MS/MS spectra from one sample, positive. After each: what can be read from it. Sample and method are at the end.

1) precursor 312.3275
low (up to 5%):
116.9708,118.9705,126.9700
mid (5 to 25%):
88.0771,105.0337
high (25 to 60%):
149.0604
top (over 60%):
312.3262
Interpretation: Ion formula C20H42NO+; adduct and structure open. This scan alone may not settle the call. RT 532 s.

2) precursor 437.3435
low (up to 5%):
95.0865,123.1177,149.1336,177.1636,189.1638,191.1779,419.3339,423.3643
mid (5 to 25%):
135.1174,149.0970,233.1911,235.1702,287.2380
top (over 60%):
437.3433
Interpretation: Ion formula C30H45O2+; adduct and structure open. Class: Prenol lipids. This scan alone may not settle the call. RT 534 s.
Peak assignments: m/z 437.3433 C30H45O2+ (precursor); m/z 419.3339 C30H43O+ loss of H2O; m/z 287.2380 C20H31O+; m/z 235.1702 C15H23O2+; m/z 233.1911 C16H25O+; m/z 191.1779 C14H23+; m/z 189.1638 C14H21+; m/z 177.1636 C13H21+; m/z 149.1336 C11H17+; m/z 149.0970 C10H13O+; m/z 135.1174 C10H15+; m/z 123.1177 C9H15+; m/z 95.0865 C7H11+
Chance of each structure for C30H44O2 [M+H]+: CC1CCC2(C)CCC3(C)C(=CC(=O)C4C5(C)C=CC(=O)C(C)(C)C5CCC43C)C2C1C (in silico) (5%); CC1(C)CCC2(C)CCC3(C)C(=CC(=O)C4C5(C)C=CC(=O)C(C)(C)C5CCC43C)C2C1 (in silico) (5%); something else (90%)

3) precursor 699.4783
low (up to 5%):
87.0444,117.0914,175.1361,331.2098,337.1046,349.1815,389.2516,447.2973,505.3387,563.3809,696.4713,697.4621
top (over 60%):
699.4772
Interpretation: Tentative composition C38H69NO8P+. What was isolated is the M+1 isotope of that ion. RT 540 s.

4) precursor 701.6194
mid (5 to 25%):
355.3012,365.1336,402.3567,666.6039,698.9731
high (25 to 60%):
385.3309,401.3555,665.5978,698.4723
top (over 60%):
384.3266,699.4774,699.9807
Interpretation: Tentative composition C44H81N2O4+. RT 543 s.

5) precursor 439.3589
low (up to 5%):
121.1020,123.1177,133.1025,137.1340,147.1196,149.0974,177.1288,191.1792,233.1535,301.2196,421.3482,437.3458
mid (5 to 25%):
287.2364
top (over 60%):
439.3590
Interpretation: C30H47O2+; most likely C30H46O2 as [M+H]+. No structure assigned. Class: Prenol lipids. This scan alone may not settle the call. RT 545 s.
Peak assignments: m/z 439.3590 C30H47O2+ (precursor); m/z 421.3482 C30H45O+ loss of H2O; m/z 301.2196 C20H29O2+; m/z 287.2364 C20H31O+; m/z 233.1535 C15H21O2+; m/z 191.1792 C14H23+; m/z 177.1288 C12H17O+; m/z 149.0974 C10H13O+; m/z 137.1340 C10H17+; m/z 133.1025 C10H13+; m/z 123.1177 C9H15+; m/z 121.1020 C9H13+
Chance of each structure for C30H46O2 [M+H]+: CC1(CO)CCC2(C)CCC3(C)C(=CC(=O)C4C5(C)CC=CC(C)(C)C5CCC43C)C2C1 (6%); CC1CCC2(C)CCC3(C)C(=CC(=O)C4C5(C)CCC(=O)C(C)(C)C5CCC43C)C2C1C (5%); Olean-12-ene-3,11-dione, CC1(C)CCC2(C)CCC3(C)C(=CC(=O)C4C5(C)CCC(=O)C(C)(C)C5CCC43C)C2C1 (5%); something else (84%)

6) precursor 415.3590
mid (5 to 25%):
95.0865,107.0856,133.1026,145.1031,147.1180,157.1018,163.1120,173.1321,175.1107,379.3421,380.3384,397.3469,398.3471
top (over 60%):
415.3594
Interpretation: C28H47O2+; most likely C28H46O2 as [M+H]+. No structure assigned. This scan alone may not settle the call. RT 548 s.
Peak assignments: m/z 415.3594 C28H47O2+ (precursor); m/z 397.3469 C28H45O+ loss of H2O; m/z 175.1107 C12H15O+; m/z 173.1321 C13H17+; m/z 163.1120 C11H15O+; m/z 157.1018 C12H13+; m/z 147.1180 C11H15+; m/z 145.1031 C11H13+; m/z 133.1026 C10H13+; m/z 107.0856 C8H11+; m/z 95.0865 C7H11+
Chance of each structure for C28H46O2 [M+H]+: CC(C)C(C)CCC(C)C1CCC2C3C(C=O)=C4CC(O)CCC4(C)C3CCC12C (16%); CCC(CCCC1CCC2C3C(=O)C=C4CC(O)CCC4(C)C3CCC12C)C(C)C (9%); CC(CCCC(C)(C)C)C1CCC2C3C(=O)C=C4CC(O)CCC4(C)C3CCC12C (7%); 7-Ketocampesterol, CC(C)C(C)CCC(C)C1CCC2C3C(=O)C=C4CC(O)CCC4(C)C3CCC12C (6%); C=C1C(O)CC(=CC=C2CCCC3(C)C2CCC3C(C)CCCC(C)(C)C)CC1O (4%); something else (58%)

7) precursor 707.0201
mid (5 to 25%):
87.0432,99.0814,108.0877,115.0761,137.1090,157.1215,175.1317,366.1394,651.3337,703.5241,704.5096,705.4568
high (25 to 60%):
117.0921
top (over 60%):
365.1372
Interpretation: Fragments with one fitting formula: 137.1090 C8H13N2+, 87.0432 C4H7O2+. RT 551 s.

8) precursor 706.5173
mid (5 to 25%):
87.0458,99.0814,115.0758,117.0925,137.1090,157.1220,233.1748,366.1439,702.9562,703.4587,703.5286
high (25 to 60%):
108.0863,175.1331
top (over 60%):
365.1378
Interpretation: Tentative composition C41H73NO6P+. Another ion of the same compound would help confirm this. RT 552 s.

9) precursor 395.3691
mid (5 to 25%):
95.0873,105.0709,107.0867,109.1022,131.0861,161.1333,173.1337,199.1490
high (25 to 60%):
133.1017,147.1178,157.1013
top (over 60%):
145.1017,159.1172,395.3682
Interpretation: Tentative composition C29H47+. RT 553 s.
Peak assignments: m/z 395.3682 C29H47+ (precursor); m/z 199.1490 C15H19+; m/z 173.1337 C13H17+; m/z 161.1333 C12H17+; m/z 159.1172 C12H15+; m/z 157.1013 C12H13+; m/z 147.1178 C11H15+; m/z 145.1017 C11H13+; m/z 133.1017 C10H13+; m/z 131.0861 C10H11+; m/z 109.1022 C8H13+; m/z 107.0867 C8H11+; m/z 105.0709 C8H9+; m/z 95.0873 C7H11+
Chance of each structure: Ikshusterol, CCC(CCC(C)C1CCC2C3C(O)C=C4CC(O)CCC4(C)C3CCC12C)C(C)C as [M+H-2H2O]+ (19%); Stigmast-4-ene-3,6-diol, CCC(CCC(C)C1CCC2C3CC(O)C4=CC(O)CCC4(C)C3CCC12C)C(C)C as [M+H-2H2O]+ (4%); CCC(CCC(C)C1CCC2C3C=CC4=CC=CCC4(C)C3CCC12C)C(C)C as [M+H]+ (4%); something else (73%)

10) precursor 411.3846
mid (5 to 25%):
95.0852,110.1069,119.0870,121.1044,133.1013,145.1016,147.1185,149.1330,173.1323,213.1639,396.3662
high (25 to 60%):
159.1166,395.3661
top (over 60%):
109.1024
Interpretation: C26H51O3+; most likely C26H50O3 as [M+H]+. No structure assigned. This scan alone may not settle the call. RT 555 s.
Peak assignments: m/z 173.1323 C13H17+; m/z 159.1166 C12H15+; m/z 149.1330 C11H17+; m/z 147.1185 C11H15+; m/z 145.1016 C11H13+; m/z 133.1013 C10H13+; m/z 119.0870 C9H11+; m/z 109.1024 C8H13+; m/z 95.0852 C7H11+

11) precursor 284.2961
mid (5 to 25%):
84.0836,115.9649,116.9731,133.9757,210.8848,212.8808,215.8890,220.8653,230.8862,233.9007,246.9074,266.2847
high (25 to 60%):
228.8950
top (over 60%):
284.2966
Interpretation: Likely inorganic or metal-containing ion. RT 559 s.

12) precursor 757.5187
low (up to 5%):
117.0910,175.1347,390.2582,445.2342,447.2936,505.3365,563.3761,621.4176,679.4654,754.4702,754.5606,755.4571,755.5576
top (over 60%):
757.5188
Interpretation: Tentative composition C42H75N2NaO6P+. Another ion of the same compound would help confirm this. RT 563 s.

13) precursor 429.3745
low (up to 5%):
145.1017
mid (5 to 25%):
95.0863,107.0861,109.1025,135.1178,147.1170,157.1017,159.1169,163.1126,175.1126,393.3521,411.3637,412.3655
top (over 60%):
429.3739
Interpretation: [M+H]+ of C29H48O2; a weak lead is CCC(CCC(C)C1CCC2C3C(=O)C=C4CC(O)CCC4(C)C3CCC12C)C(C)C or something close to it. Class: Steroids and steroid derivatives. RT 564 s.
Peak assignments: m/z 429.3739 C29H49O2+ (precursor); m/z 411.3637 C29H47O+ loss of H2O; m/z 393.3521 C29H45+ loss of 2 H2O; m/z 175.1126 C12H15O+; m/z 163.1126 C11H15O+; m/z 159.1169 C12H15+; m/z 157.1017 C12H13+; m/z 147.1170 C11H15+; m/z 145.1017 C11H13+; m/z 135.1178 C10H15+; m/z 109.1025 C8H13+; m/z 107.0861 C8H11+; m/z 95.0863 C7H11+
Chance of each structure for C29H48O2 [M+H]+: CCC(CCC(C)C1CCC2C3C(=O)C=C4CC(O)CCC4(C)C3CCC12C)C(C)C (24%); 6alpha-hydroxystigmast-4-en-3-one, CCC(CCC(C)C1CCC2C3CC(O)C4=CC(=O)CCC4(C)C3CCC12C)C(C)C (10%); CCC(CCC(C)C1CCC2C3C(C=O)=C4CC(O)CCC4(C)C3CCC12C)C(C)C (5%); something else (61%)

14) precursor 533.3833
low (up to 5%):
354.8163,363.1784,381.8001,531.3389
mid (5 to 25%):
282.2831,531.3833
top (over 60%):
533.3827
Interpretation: Tentative composition C30H54NaO6+. Another ion of the same compound would help confirm this. RT 566 s.

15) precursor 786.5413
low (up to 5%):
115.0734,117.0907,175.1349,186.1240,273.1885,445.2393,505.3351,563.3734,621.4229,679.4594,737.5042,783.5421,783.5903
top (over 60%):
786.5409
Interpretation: Probably PC O-36:6, C44H78NO7P, as [M+Na]+. Another ion of the same compound would help confirm this. RT 573 s.
Peak assignments: m/z 786.5409 C44H78NNaO7P+ (precursor); m/z 445.2393 C22H38O7P+; m/z 273.1885 C18H25O2+; m/z 186.1240 C11H17NNa+; m/z 175.1349 C9H19O3+; m/z 117.0907 C6H13O2+

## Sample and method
Sample origin: Homo sapiens
Instrument: maXis
Preparation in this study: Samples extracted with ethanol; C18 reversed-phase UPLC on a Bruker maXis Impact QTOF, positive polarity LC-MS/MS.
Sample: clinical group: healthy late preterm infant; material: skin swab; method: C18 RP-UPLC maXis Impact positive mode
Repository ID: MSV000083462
